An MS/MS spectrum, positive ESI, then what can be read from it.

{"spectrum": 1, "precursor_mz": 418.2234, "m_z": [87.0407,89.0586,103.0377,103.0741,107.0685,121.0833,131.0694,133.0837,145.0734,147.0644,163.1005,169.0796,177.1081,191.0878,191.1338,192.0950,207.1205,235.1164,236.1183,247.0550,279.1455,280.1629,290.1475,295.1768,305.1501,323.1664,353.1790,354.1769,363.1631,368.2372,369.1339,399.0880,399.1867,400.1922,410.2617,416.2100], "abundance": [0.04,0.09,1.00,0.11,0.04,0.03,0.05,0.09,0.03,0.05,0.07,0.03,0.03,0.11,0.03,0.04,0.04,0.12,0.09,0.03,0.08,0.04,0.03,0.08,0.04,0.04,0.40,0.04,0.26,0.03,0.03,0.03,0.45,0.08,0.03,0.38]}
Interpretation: Low-mass fragments fit 103.0377 C4H7O3+, 89.0586 C4H9O2+. Formula: undetermined. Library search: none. It comes off at 2.6 min.

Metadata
Species: Homo sapiens
MS platform: maXis
Study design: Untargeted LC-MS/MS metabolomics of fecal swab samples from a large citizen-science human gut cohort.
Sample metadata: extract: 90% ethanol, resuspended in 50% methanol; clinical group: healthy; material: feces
Project: AmericanGut3K dataset
